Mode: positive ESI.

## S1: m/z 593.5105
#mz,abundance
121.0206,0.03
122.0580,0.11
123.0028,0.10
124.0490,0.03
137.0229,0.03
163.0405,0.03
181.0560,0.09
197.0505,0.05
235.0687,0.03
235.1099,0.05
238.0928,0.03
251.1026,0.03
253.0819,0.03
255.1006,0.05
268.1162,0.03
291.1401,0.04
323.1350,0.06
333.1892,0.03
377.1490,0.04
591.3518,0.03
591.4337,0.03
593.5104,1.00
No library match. Formula: undetermined. Low-mass fragments fit 137.0229 C7H5O3+. It comes off at 8.2 min.

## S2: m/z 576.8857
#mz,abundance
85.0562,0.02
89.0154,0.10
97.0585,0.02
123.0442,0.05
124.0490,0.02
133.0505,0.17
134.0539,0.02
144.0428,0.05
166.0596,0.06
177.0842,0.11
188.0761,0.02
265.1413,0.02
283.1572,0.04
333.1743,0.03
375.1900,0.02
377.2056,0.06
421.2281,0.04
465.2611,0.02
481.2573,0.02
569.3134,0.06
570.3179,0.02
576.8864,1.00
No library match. Formula: undetermined. Low-mass fragments fit 133.0505 C6H5N4+, 123.0442 C7H7O2+. It comes off at 4.4 min.

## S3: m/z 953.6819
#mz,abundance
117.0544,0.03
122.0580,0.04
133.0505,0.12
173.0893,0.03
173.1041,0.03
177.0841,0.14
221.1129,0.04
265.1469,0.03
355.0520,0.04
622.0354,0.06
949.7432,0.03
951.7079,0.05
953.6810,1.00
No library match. Formula: undetermined. Low-mass fragments fit 133.0505 C6H5N4+, 117.0544 C5H9O3+. It comes off at 4.5 min.

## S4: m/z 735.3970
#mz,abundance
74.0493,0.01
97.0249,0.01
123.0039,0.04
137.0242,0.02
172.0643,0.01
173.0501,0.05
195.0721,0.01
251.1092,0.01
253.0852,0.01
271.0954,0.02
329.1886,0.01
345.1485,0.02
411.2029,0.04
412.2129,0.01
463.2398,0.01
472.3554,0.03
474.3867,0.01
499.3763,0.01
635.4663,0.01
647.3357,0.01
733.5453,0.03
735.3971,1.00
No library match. Formula: undetermined. It comes off at 6.2 min.

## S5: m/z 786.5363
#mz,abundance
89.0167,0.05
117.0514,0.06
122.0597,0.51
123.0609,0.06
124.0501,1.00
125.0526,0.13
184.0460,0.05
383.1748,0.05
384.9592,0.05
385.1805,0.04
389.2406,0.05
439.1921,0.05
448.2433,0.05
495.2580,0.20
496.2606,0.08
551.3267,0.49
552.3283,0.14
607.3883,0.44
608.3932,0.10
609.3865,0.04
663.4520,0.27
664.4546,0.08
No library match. Formula: undetermined. Low-mass fragments fit 124.0501 C5H6N3O+, 122.0597 C7H8NO+. It comes off at 5.6 min.

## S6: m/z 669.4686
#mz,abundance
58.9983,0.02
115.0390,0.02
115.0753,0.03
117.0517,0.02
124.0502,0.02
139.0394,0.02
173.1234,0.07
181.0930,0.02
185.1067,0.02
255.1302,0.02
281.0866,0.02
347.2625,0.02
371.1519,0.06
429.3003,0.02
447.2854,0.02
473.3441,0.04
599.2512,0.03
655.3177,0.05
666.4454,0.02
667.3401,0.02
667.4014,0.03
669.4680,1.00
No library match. Formula: undetermined. Low-mass fragments fit 139.0394 C7H7O3+, 124.0502 C5H6N3O+, 115.0753 C6H11O2+, 115.0390 C5H7O3+. It comes off at 5.2 min.

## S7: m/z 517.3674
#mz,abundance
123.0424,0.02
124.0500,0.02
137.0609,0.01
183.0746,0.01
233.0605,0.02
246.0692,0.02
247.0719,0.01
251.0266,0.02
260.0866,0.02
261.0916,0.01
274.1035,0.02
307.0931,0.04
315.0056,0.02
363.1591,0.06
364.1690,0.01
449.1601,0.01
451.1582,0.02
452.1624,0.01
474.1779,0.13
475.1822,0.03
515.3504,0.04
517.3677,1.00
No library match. Formula: undetermined. Low-mass fragments fit 124.0500 C5H6N3O+. It comes off at 5.3 min.

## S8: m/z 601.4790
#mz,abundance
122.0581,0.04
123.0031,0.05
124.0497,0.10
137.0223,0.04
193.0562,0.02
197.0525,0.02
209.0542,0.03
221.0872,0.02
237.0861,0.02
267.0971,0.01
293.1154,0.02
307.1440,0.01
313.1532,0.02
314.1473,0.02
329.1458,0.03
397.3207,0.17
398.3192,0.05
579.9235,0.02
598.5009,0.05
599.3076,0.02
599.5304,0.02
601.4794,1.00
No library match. Formula: undetermined. It comes off at 6.4 min.

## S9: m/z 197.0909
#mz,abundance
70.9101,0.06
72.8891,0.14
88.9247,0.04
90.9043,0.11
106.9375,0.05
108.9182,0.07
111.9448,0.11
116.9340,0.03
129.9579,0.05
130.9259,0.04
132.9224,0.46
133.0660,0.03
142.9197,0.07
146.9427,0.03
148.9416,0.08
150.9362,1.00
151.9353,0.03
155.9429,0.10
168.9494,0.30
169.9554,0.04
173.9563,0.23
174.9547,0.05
Likely inorganic or metal-containing ion. (p = 0.80). It comes off at 9.7 min.

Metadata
Source: Pseudo-nitzschia multistriata
Instrument: impact HD
Study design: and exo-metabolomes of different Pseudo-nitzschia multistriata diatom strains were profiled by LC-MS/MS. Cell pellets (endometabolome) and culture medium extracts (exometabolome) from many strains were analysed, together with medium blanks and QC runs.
Preparation in this study: Cells dried and extracted with methanol; supernatants extracted by C18 solid phase extraction and eluted with methanol. UPLC Kinetex C18 column, Bruker Maxis Impact Q-TOF, ESI positive mode.
Material: culture supernatant (exometabolome)
Extract: methanol; C18 solid phase extraction
Title: Pseudo-nitzschia multistriata
Tags: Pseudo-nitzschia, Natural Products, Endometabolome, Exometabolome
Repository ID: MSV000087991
